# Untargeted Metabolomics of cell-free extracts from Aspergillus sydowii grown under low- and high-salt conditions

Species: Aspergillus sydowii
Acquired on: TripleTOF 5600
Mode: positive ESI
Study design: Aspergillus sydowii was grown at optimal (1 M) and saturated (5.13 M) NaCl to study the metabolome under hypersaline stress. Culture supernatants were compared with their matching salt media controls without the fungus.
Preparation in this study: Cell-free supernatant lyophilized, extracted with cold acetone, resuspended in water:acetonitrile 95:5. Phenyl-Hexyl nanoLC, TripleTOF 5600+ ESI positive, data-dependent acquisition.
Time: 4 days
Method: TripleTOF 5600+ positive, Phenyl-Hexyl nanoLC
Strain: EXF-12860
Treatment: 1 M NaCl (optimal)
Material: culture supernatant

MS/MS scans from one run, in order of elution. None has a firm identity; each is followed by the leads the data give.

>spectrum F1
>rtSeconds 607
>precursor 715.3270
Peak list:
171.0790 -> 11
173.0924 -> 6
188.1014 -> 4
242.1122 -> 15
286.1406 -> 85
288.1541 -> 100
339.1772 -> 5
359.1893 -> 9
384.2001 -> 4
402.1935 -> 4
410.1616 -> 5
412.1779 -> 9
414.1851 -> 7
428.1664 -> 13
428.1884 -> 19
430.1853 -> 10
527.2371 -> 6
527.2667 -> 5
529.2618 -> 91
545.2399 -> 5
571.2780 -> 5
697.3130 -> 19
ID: Tentative formulas, best first: C33H51N2O15+, score 0.11. Neutral losses: H2O to 697.3130.

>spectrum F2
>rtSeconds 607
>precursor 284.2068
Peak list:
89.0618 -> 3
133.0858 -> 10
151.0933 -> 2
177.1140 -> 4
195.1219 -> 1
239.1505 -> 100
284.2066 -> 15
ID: [M+NH4]+ of C12H26O6; best candidate, uncertain: 3,6,9,12,15-Pentaoxaheptadecan-1-ol, CCOCCOCCOCCOCCOCCO. Likely class: Organooxygen compounds.
Structure candidates for C12H26O6 [M+NH4]+, most likely first: 0.51 3,6,9,12,15-Pentaoxaheptadecan-1-ol, CCOCCOCCOCCOCCOCCO | 0.49 something else
Assigned peaks: 133.0858 = C6H13O3+ | 239.1505 = C10H23O6+ loss of C2H7N | 284.2066 = C12H30NO6+ (precursor)

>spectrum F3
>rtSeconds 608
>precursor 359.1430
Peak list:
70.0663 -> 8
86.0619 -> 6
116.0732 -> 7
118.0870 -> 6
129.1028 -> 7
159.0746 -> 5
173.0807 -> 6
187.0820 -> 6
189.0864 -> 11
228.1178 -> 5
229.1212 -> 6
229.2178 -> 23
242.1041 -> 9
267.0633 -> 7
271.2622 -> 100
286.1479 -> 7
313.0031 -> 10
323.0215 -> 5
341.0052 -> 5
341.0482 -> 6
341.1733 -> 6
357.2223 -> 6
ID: By mass alone: 118.0870 C5H12NO2+, 70.0663 C4H8N+.

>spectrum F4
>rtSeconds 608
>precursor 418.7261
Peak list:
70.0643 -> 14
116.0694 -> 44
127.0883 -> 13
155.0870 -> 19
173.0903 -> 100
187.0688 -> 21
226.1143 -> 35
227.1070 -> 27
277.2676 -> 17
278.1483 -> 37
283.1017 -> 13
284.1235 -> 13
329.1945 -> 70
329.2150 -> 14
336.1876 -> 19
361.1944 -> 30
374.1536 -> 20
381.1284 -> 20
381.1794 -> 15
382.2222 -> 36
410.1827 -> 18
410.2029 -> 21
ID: By mass alone: 127.0883 C6H11N2O+, 116.0694 C5H10NO2+, 70.0643 C4H8N+.

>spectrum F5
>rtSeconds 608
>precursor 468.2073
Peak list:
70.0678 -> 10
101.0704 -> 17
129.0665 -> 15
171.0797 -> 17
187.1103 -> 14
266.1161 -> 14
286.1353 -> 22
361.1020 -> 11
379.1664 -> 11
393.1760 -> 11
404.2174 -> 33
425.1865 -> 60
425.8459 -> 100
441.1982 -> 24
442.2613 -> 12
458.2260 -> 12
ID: Neutral losses: HCN to 441.1982, C2H5NO2 to 393.1760. By mass alone: 101.0704 C4H9N2O+.

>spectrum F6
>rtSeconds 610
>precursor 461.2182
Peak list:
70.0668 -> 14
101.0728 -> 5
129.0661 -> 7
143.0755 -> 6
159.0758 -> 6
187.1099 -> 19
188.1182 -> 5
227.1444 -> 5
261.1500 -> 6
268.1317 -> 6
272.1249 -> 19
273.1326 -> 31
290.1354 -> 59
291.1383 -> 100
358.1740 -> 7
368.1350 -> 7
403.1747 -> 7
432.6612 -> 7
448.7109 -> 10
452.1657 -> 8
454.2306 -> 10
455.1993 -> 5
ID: Tentative formulas, best first: C26H29N4O4+, score 0.12. By mass alone: 70.0668 C4H8N+.

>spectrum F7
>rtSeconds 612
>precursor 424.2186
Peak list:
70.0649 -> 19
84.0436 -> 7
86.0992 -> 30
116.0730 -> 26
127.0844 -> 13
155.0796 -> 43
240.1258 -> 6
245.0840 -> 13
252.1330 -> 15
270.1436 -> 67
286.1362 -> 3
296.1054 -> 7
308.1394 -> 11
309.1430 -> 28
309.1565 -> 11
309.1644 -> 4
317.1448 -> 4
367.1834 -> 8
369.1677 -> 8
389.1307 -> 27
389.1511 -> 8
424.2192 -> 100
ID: Ion formula probably C19H30N5O6+.
Structure candidates for C19H29N5O6 [M+H]+, most likely first: 0.34 NCC(=O)N1CCCC1C(=O)N1CCCC1C(=O)N1CCCC1C(=O)NCC(=O)O | 0.10 NCC(=O)N1CCCC1C(=O)N1CCCC1C(=O)NCC(=O)N1CCCC1C(=O)O | 0.05 O=C(NCC(=O)N1CCCC1C(=O)NCC(=O)N1CCCC1C(=O)O)C1CCCN1 | 0.51 something else
Assigned peaks: 70.0649 = C4H8N+ | 84.0436 = C4H6NO+ | 296.1054 = C16H14N3O3+ | 308.1394 = C18H18N3O2+ | 309.1430 = C15H21N2O5+ | 309.1565 = C14H21N4O4+ | 317.1448 = C12H21N4O6+ | 367.1834 = C18H27N2O6+ loss of CH3N3 | 424.2192 = C19H30N5O6+ (precursor)

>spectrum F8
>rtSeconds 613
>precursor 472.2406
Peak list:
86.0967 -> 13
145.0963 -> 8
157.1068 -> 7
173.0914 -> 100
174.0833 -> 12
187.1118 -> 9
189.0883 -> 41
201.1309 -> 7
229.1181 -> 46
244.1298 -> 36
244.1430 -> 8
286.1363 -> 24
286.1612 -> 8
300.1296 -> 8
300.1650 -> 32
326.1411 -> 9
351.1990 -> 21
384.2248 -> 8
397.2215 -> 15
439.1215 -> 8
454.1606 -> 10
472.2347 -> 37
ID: Ion formula probably C20H34N5O8+.
Structure candidates for C20H33N5O8 [M+H]+, most likely first: 0.38 CC(C)CC1NC(=O)C(C)NC(=O)C(C)NC(=O)C(C(C)O)NC(=O)C(CC(=O)O)NC1=O | 0.06 CCC(C)C1NC(=O)C(C)NC(=O)C(C)NC(=O)C(C(C)O)NC(=O)C(CC(=O)O)NC1=O | 0.56 something else
Assigned peaks: 86.0967 = C5H12N+ | 145.0963 = C6H13N2O2+ | 173.0914 = C7H13N2O3+ | 187.1118 = C13H15O+ | 189.0883 = C7H13N2O4+ | 229.1181 = C10H17N2O4+ | 244.1298 = C10H18N3O4+ | 286.1363 = C7H20N5O7+ | 286.1612 = C9H24N3O7+ | 300.1296 = C11H18N5O5+ | 351.1990 = C16H31O8+ | 384.2248 = C17H30N5O5+ loss of C3H4O3

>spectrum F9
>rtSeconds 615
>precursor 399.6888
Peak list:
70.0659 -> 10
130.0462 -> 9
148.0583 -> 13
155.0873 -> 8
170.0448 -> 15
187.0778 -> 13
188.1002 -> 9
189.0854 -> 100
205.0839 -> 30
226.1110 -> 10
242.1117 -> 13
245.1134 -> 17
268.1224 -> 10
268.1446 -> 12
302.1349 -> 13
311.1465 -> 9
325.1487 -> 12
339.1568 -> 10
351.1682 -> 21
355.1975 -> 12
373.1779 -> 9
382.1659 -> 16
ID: By mass alone: 70.0659 C4H8N+.

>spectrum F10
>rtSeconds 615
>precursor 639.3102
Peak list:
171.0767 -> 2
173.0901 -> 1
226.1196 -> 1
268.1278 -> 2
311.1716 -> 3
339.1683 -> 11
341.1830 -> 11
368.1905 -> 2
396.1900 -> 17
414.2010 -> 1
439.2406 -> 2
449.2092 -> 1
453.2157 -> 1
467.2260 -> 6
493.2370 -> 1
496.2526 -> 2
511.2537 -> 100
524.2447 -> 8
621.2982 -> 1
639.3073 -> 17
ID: Tentative formulas, best first: C31H47N2O12+, score 0.15.

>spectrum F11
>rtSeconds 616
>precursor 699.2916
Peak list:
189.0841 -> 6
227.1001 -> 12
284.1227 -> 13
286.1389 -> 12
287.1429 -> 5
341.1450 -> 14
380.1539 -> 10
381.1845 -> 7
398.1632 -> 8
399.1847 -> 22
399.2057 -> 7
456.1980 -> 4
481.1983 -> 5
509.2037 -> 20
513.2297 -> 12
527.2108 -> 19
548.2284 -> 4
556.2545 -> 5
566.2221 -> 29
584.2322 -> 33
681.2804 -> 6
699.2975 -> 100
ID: Tentative formulas, best first: C39H43N2O10+, score 0.19. Neutral losses: H2O to 681.2804.

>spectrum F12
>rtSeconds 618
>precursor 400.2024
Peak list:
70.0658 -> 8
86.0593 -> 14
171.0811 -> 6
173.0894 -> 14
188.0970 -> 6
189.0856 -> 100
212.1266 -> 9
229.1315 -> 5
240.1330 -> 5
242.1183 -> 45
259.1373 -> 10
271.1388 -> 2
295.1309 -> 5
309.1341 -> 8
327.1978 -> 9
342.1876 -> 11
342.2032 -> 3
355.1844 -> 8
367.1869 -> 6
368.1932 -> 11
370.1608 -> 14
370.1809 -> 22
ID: By mass alone: 86.0593 C4H8NO+, 70.0658 C4H8N+.

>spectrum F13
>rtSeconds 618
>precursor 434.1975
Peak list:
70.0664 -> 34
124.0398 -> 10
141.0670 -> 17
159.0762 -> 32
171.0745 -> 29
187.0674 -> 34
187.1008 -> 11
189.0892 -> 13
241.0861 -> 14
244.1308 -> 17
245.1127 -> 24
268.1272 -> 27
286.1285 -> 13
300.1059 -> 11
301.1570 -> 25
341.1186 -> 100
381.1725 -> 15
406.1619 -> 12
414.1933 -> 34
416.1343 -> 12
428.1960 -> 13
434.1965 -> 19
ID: Neutral losses: HF to 414.1933. By mass alone: 70.0664 C4H8N+.

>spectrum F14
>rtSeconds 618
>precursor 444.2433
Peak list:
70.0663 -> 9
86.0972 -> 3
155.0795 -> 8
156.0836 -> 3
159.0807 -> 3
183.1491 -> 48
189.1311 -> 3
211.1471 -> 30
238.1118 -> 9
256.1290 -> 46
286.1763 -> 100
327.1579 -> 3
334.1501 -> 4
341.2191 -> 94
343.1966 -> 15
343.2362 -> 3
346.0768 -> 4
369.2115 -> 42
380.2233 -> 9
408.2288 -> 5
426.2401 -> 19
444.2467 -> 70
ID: Ion formula probably C19H34N5O7+.
Structure candidates for C19H33N5O7 [M+H]+, most likely first: 0.11 CC(C)CC(NC(=O)C1CCCN1C(=O)C(C)NC(=O)C(N)CO)C(=O)NCC(=O)O (in silico) | 0.89 something else
Assigned peaks: 70.0663 = C4H8N+ | 183.1491 = C10H19N2O+ | 211.1471 = C16H19+ | 256.1290 = C11H18N3O4+ | 286.1763 = C13H24N3O4+ | 341.2191 = C16H29N4O4+ | 343.1966 = C15H27N4O5+ | 369.2115 = C17H29N4O5+ loss of C2H5NO2 | 408.2288 = C19H30N5O5+ loss of 2 H2O | 444.2467 = C19H34N5O7+ (precursor)

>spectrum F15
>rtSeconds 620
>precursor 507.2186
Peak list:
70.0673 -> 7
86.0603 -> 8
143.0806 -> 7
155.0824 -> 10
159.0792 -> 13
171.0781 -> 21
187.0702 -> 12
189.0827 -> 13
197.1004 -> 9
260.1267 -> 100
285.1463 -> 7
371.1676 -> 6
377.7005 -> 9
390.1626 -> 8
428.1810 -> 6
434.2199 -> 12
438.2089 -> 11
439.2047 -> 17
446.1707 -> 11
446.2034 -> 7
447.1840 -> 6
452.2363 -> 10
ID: Tentative formulas, best first: C26H36KN4O2S+, score 0.54. If right, neutral C26H36N4O2S, [M+K]+. Assuming C26H36KN4O2S+: fragments: 452.2363 C26H34N3O2S+, 447.1840 C25H32KN2OS+, 446.2034 C25H33KN3S+, 446.1707 C24H29KN3OS+, 434.2199 C24H33KN3O2+, 285.1463 C14H22KN4+, 197.1004 C11H17OS+, 171.0781 C7H16KO2+, 143.0806 C6H11N2O2+, 86.0603 C4H8NO+.
